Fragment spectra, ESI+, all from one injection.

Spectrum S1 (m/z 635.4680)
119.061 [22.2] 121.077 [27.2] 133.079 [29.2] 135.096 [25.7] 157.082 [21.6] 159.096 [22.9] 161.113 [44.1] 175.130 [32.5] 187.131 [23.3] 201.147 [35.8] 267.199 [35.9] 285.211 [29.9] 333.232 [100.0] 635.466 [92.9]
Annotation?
Unassigned. It comes off at 534 s.

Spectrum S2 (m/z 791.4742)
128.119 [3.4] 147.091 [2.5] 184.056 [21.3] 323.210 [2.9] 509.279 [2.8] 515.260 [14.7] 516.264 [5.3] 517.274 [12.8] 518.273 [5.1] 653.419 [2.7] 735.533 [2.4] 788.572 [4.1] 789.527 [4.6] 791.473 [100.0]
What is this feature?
Fragments with one fitting formula: 147.091 C9H11N2+. It comes off at 514 s.

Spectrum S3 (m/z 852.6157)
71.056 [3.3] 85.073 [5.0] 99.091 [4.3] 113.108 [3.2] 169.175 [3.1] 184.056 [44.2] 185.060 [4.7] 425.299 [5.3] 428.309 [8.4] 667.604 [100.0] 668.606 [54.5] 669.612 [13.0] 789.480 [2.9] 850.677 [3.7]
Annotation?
Tentative composition C48H87NO9P+. It comes off at 516 s.

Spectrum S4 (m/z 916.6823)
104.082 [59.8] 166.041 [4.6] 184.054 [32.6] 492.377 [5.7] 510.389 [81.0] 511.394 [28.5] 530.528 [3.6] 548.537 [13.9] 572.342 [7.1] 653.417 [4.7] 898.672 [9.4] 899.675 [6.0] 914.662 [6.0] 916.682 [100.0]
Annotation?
Losses from the precursor: H2O to 898.672. Fragments with one fitting formula: 104.082 C3H10N3O+. It comes off at 506 s.

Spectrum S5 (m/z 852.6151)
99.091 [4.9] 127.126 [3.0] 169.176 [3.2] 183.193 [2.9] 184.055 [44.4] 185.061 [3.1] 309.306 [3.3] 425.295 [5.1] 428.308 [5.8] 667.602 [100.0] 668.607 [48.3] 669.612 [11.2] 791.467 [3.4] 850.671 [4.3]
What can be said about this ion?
Tentative composition C48H87NO9P+. It comes off at 510 s.

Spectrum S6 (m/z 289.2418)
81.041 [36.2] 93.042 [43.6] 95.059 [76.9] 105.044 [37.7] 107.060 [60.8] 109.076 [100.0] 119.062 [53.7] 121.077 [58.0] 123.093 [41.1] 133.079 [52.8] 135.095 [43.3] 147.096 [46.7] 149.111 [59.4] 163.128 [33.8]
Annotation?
Unknown. It comes off at 457 s.

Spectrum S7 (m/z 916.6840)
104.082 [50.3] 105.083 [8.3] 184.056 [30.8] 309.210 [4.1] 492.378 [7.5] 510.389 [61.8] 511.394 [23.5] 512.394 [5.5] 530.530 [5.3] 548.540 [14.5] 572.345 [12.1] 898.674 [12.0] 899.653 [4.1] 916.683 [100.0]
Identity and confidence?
Losses from the precursor: H2O to 898.674. Fragments with one fitting formula: 104.082 C3H10N3O+. It comes off at 503 s.

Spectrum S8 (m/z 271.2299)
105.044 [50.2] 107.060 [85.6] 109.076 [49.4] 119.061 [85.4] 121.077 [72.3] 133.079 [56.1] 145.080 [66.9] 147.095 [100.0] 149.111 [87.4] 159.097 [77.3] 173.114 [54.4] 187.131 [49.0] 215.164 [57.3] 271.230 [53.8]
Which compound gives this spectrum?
Unknown. It comes off at 458 s.

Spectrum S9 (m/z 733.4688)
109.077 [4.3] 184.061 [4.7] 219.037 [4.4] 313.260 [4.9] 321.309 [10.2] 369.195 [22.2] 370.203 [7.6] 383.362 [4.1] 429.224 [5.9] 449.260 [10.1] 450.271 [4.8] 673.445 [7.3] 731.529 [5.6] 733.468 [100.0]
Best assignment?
Losses from the precursor: C2H4O2 to 673.445. It comes off at 532 s.

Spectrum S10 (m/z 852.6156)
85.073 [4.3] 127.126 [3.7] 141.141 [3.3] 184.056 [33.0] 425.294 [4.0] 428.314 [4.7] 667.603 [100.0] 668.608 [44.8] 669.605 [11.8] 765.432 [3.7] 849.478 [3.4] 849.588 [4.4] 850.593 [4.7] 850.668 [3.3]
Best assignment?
Tentative composition C48H87NO9P+. It comes off at 466 s.
Peak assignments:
- m/z 667.603 C45H79O3+ loss of C3H8NO6P
- m/z 428.314 C20H47NO6P+

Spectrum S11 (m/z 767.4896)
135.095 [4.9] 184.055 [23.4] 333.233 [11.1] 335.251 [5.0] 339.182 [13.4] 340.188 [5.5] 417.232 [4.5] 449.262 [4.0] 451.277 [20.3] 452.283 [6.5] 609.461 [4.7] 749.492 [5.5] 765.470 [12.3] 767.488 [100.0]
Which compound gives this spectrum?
Unknown. It comes off at 477 s.

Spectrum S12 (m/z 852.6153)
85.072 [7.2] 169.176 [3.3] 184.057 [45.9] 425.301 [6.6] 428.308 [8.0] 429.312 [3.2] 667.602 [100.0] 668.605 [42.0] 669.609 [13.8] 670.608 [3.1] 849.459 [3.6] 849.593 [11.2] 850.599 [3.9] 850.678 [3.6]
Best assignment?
Tentative composition C48H87NO9P+. It comes off at 469 s.

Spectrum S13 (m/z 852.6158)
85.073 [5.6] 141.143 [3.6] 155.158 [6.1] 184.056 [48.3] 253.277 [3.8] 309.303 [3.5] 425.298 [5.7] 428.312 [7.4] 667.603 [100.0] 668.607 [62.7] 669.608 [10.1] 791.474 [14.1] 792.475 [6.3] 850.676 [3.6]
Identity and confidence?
Tentative composition C48H87NO9P+. It comes off at 513 s.

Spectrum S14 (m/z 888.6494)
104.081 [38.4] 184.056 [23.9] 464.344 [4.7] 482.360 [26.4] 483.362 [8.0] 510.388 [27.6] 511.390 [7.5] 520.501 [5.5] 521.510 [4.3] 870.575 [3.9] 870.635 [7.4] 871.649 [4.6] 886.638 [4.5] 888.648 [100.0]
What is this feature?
Losses from the precursor: H2O to 870.635. Fragments with one fitting formula: 104.081 C3H10N3O+. It comes off at 486 s.

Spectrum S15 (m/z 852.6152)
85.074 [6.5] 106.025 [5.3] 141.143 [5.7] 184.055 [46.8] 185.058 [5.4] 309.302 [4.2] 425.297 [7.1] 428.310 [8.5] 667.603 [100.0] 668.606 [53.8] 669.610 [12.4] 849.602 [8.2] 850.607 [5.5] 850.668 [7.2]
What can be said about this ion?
Tentative composition C48H87NO9P+. It comes off at 466 s.

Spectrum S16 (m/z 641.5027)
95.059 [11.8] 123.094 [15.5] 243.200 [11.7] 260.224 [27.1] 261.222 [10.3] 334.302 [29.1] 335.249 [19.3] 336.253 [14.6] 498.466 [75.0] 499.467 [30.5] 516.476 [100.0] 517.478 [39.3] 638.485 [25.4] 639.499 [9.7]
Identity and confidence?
No confident match or formula. It comes off at 514 s.

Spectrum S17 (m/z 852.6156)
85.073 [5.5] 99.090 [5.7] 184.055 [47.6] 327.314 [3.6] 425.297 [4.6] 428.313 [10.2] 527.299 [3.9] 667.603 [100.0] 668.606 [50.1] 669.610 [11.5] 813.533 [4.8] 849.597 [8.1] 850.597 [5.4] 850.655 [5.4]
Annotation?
Tentative composition C48H87NO9P+. It comes off at 478 s.
Peak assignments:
- m/z 667.603 C45H79O3+ loss of C3H8NO6P
- m/z 428.313 C20H47NO6P+

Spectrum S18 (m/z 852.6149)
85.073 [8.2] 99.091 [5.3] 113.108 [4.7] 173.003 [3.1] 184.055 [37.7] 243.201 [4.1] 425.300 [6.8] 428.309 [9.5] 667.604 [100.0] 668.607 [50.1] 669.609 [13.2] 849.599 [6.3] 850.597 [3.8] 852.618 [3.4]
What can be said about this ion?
Tentative composition C48H87NO9P+. It comes off at 470 s.

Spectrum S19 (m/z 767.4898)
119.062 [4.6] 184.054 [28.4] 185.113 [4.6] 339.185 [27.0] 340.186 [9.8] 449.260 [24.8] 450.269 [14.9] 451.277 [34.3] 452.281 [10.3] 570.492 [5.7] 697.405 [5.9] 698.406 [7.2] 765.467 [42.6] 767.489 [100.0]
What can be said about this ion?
No confident match or formula. It comes off at 465 s.

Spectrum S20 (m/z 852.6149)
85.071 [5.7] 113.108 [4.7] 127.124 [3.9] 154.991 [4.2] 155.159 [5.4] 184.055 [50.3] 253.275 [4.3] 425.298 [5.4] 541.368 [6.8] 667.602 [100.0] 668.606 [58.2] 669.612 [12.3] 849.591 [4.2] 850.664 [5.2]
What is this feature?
Tentative composition C48H87NO9P+. It comes off at 480 s.

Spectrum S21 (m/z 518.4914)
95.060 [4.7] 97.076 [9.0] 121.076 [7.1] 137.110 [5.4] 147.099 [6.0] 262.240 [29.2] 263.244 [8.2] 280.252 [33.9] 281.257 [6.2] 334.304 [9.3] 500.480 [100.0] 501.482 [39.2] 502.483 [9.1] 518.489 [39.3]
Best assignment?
Losses from the precursor: H2O to 500.480. Fragments with one fitting formula: 121.076 C7H9N2+, 97.076 C5H9N2+. It comes off at 542 s.

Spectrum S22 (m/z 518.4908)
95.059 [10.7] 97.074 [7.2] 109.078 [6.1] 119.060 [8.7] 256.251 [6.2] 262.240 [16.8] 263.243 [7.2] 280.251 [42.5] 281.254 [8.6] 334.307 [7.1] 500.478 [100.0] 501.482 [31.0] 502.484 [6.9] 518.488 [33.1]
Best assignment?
Losses from the precursor: H2O to 500.478. Fragments with one fitting formula: 119.060 C7H7N2+. It comes off at 540 s.

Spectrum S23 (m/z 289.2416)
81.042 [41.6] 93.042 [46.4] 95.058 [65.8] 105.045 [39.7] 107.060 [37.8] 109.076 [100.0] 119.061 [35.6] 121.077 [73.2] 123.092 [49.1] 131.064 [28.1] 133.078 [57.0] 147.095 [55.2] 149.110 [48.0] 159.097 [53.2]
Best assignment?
Unknown. It comes off at 463 s.

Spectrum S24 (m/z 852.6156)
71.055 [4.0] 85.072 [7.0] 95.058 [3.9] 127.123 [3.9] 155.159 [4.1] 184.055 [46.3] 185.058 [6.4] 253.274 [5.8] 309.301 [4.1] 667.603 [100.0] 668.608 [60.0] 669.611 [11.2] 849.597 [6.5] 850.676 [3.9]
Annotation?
Tentative composition C48H87NO9P+. It comes off at 474 s.
Peak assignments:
- m/z 668.608 C41H83NO3P+ loss of C7H4O6
- m/z 667.603 C45H79O3+ loss of C3H8NO6P

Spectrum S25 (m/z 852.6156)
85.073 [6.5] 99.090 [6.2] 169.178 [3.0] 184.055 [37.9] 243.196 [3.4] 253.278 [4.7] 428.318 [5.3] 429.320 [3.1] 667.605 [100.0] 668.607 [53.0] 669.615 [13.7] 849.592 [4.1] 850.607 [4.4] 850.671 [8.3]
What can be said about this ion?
Tentative composition C48H87NO9P+. It comes off at 473 s.
Peak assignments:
- m/z 669.615 C45H81O3+ loss of C3H6NO6P
- m/z 428.318 C27H42NO3+

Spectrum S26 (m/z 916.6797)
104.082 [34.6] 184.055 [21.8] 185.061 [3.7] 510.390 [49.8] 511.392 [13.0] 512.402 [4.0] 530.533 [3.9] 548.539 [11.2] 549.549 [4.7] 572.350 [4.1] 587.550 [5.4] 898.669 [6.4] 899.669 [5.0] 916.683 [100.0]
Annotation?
Losses from the precursor: H2O to 898.669. Fragments with one fitting formula: 104.082 C3H10N3O+. It comes off at 475 s.

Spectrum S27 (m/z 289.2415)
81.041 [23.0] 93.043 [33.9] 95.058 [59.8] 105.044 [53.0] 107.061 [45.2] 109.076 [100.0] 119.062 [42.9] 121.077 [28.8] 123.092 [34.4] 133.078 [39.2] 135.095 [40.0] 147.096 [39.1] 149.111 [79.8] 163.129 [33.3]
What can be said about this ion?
No annotation. It comes off at 462 s.

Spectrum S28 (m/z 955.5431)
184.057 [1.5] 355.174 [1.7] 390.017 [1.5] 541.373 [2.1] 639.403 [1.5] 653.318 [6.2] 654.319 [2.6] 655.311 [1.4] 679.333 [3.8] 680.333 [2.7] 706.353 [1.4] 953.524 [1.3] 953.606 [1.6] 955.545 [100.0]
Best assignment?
Unassigned. It comes off at 479 s.

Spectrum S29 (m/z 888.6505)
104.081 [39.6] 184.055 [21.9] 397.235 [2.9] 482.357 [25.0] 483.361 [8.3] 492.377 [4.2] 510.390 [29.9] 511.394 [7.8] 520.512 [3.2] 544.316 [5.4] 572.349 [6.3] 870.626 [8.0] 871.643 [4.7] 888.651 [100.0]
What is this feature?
Fragments with one fitting formula: 104.081 C3H10N3O+. It comes off at 488 s.

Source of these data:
Organism or sample type: Sarcophyton glaucum
Acquired on: maXis
Preparation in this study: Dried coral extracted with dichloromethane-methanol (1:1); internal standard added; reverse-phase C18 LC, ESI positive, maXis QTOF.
Method: C18 reverse phase, ESI positive, maXis
Latitude and longitude as deposited: 7.18 N, 134.36 E
Genotype: clade F
Extract: dichloromethane-methanol (1:1)
Material: soft coral tissue, dried
Data set: Sarcophyton coral samples from Palau
Keywords: coral
